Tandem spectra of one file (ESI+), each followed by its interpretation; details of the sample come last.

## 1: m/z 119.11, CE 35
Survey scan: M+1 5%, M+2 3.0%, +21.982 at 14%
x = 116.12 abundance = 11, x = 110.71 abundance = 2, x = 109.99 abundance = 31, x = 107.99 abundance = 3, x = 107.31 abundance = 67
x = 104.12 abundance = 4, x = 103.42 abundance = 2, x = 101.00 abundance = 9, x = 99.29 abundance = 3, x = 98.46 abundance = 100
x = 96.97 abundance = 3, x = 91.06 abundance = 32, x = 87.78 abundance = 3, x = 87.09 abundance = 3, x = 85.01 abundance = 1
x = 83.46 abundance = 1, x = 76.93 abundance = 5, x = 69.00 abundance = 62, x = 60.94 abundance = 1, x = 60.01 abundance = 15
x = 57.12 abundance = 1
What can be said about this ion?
Tentative composition C6H15O2+. The call may need more than this one scan. It comes off at 985 s.

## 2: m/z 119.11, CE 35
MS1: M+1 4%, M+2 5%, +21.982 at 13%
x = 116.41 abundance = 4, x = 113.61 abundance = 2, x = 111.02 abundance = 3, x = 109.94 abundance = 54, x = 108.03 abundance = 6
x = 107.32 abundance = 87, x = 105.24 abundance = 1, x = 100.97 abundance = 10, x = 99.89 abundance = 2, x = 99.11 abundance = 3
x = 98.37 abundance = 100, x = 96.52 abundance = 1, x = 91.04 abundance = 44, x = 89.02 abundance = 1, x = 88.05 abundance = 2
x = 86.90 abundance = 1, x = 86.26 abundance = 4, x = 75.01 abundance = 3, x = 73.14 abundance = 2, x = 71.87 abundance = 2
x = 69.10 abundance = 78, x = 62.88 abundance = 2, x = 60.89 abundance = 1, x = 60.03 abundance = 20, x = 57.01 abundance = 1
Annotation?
Tentative composition C6H15O2+. The call may need more than this one scan. It comes off at 988 s.

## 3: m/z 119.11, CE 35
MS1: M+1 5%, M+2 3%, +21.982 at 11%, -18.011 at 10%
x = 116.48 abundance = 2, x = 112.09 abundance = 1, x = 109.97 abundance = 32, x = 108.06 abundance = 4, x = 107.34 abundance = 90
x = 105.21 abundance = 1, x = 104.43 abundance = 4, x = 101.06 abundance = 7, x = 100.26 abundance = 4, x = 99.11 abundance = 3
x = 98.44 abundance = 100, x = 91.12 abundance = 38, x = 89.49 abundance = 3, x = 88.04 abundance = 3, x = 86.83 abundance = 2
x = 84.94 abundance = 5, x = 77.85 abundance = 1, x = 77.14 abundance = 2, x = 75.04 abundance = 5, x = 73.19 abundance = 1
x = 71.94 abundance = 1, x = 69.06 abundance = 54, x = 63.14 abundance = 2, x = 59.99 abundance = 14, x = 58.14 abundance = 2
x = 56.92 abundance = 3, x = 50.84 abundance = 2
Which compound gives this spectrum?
Tentative composition C6H15O2+. The call may need more than this one scan. It comes off at 990 s.

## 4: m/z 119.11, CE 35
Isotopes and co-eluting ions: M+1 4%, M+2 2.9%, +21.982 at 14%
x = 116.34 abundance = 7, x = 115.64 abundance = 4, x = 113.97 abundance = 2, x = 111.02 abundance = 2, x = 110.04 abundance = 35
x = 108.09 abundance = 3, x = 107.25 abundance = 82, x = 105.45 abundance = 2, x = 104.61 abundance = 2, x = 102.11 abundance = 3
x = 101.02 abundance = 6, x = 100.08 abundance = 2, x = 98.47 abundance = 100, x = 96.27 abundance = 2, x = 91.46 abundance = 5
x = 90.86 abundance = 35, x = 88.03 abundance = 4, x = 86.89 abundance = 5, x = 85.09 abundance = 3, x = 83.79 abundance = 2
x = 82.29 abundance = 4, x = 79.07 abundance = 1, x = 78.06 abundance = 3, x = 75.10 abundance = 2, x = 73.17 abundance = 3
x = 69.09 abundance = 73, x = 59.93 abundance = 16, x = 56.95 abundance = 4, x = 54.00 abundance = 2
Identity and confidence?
Tentative composition C6H15O2+. The call may need more than this one scan. It comes off at 993 s.

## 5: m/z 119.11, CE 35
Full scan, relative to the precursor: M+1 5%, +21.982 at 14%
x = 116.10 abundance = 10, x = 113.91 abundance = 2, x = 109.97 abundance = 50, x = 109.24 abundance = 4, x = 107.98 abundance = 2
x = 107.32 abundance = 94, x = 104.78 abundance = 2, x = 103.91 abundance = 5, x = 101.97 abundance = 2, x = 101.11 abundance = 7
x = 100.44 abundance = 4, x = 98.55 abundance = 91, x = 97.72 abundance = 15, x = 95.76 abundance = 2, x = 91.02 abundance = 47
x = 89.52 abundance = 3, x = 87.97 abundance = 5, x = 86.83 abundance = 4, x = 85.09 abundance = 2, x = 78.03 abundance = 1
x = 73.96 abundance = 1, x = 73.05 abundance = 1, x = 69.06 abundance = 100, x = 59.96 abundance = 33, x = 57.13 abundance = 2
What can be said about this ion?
Tentative composition C6H15O2+. The call may need more than this one scan. It comes off at 1005 s.

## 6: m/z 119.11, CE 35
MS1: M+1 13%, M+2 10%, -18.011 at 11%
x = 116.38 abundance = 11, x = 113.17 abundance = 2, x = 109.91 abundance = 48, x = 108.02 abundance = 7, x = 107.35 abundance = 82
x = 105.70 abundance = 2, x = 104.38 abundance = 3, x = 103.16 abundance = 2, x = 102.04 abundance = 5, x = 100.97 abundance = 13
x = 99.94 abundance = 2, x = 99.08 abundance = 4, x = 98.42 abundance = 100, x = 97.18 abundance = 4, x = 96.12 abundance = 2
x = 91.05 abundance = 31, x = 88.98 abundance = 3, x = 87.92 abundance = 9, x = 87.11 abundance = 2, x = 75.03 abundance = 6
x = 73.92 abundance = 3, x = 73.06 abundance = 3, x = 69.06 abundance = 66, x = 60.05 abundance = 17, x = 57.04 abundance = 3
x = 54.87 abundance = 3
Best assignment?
Tentative composition C6H15O2+. The call may need more than this one scan. It comes off at 1038 s.

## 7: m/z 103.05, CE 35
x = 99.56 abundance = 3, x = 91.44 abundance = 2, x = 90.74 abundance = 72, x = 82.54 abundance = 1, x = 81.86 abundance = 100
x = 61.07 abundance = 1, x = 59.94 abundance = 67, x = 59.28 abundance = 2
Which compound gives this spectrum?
Tentative composition C3H7N2O2+. The call may need more than this one scan. It comes off at 1043 s.

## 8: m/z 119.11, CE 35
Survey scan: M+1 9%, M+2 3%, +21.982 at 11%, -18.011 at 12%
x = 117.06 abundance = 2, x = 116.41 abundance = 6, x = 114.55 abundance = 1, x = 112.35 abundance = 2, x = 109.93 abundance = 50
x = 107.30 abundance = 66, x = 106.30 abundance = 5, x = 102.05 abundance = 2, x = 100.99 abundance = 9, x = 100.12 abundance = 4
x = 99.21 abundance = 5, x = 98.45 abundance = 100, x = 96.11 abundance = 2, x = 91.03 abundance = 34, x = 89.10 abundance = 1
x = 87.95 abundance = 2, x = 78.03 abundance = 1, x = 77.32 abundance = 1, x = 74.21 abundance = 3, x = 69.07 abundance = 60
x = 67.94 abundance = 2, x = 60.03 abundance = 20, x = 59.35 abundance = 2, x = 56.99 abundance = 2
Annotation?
Tentative composition C6H15O2+. The call may need more than this one scan. It comes off at 1047 s.

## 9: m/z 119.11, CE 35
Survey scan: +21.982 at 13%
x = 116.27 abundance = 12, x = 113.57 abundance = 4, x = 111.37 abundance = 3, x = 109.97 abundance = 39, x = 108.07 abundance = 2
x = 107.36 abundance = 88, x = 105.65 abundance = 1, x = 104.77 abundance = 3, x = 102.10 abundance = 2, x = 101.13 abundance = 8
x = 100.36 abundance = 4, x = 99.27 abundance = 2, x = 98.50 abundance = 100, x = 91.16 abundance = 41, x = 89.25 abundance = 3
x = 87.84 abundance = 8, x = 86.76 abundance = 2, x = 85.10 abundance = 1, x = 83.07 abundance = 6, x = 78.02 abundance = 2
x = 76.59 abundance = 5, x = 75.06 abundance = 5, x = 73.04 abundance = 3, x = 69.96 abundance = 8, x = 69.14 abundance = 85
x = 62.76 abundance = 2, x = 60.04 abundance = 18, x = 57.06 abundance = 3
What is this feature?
Tentative composition C6H15O2+. The call may need more than this one scan. It comes off at 1050 s.

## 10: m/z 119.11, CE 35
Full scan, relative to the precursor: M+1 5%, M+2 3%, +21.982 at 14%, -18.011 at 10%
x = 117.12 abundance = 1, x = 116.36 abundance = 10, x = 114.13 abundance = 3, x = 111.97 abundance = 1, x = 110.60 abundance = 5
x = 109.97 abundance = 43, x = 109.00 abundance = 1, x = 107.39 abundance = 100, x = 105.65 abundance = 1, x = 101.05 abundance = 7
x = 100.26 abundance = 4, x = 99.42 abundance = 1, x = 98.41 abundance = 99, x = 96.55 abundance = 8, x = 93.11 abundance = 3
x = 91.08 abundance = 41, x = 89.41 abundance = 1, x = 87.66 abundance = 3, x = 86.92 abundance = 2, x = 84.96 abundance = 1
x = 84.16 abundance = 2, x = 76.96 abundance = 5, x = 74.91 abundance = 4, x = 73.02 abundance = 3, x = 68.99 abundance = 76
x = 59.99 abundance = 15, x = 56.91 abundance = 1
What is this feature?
Tentative composition C6H15O2+. The call may need more than this one scan. It comes off at 1055 s.

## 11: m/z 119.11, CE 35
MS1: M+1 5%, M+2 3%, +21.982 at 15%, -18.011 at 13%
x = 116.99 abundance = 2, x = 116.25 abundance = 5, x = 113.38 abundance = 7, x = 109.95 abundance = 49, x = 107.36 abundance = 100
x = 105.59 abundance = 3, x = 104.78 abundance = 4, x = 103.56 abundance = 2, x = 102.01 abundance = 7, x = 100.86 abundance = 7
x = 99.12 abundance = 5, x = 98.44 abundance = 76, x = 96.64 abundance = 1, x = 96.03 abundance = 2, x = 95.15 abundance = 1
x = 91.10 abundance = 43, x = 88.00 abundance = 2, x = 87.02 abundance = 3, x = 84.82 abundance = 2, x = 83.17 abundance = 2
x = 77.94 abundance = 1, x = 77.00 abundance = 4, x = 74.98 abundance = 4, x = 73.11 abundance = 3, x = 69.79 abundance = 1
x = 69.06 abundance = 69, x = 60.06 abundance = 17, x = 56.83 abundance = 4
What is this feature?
Tentative composition C6H15O2+. The call may need more than this one scan. It comes off at 1057 s.

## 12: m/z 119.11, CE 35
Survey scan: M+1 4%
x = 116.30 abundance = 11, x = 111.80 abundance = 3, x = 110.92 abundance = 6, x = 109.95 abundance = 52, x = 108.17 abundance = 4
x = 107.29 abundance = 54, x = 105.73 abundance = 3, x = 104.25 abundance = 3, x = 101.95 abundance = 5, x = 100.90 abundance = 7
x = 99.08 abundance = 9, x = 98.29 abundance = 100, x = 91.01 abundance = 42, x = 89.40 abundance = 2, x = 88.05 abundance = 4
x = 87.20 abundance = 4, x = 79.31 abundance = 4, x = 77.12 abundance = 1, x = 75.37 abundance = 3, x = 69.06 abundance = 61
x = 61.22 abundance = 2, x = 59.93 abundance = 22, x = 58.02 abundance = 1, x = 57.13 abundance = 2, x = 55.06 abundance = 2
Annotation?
Tentative composition C6H15O2+. The call may need more than this one scan. It comes off at 1060 s.

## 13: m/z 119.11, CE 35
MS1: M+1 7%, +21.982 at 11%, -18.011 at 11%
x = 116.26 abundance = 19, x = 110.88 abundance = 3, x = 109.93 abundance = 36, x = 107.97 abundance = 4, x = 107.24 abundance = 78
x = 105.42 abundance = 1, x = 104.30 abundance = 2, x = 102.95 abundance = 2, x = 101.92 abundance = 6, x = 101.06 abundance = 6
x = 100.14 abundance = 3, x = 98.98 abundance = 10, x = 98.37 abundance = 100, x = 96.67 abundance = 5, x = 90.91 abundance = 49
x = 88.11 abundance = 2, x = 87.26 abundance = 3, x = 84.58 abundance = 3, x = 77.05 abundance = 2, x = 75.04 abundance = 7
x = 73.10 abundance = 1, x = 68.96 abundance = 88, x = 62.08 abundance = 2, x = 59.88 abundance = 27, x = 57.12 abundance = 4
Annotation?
Tentative composition C6H15O2+. The call may need more than this one scan. It comes off at 1064 s.

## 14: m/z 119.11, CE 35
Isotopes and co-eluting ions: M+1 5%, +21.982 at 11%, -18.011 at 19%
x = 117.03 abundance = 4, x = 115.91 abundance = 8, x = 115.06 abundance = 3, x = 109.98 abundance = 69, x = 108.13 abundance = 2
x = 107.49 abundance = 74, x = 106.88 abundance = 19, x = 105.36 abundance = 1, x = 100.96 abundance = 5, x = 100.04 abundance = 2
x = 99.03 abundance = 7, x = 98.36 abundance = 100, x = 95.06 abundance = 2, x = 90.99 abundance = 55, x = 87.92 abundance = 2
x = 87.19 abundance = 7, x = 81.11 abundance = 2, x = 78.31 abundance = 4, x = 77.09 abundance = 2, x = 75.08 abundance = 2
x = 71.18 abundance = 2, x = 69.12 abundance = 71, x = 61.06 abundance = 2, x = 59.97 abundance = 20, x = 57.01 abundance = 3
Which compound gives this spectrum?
Tentative composition C6H15O2+. The call may need more than this one scan. It comes off at 1067 s.

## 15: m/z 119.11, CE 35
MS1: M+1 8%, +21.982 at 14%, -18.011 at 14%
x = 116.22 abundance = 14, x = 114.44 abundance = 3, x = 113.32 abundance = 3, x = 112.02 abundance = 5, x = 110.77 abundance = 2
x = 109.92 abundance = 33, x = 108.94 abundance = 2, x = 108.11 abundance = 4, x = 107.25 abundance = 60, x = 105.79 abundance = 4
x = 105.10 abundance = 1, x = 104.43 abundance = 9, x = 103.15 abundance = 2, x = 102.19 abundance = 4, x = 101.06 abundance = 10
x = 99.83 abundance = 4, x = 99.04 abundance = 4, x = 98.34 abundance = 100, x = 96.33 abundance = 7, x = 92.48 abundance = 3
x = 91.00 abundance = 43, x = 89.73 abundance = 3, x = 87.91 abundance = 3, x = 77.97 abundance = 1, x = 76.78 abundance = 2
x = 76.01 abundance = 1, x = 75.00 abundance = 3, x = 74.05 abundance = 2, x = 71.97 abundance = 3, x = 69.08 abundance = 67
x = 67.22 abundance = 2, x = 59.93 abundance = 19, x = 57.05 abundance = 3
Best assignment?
Tentative composition C6H15O2+. The call may need more than this one scan. It comes off at 1069 s.

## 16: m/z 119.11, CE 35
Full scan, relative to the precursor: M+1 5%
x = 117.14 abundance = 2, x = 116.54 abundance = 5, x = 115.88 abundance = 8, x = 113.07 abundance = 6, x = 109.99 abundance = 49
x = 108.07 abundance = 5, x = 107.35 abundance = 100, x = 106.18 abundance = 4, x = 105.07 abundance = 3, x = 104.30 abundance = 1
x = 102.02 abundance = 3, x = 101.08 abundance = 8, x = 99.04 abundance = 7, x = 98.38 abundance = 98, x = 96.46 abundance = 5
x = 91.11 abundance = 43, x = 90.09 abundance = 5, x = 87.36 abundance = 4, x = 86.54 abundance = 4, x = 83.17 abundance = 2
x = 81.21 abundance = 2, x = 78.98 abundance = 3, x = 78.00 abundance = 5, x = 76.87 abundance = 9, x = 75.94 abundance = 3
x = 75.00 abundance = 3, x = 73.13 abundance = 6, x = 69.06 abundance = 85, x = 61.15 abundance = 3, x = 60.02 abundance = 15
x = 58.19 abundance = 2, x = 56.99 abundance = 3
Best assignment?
Tentative composition C6H15O2+. The call may need more than this one scan. It comes off at 1072 s.

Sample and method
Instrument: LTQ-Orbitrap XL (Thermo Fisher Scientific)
Sample metadata: blank or medium control
Project: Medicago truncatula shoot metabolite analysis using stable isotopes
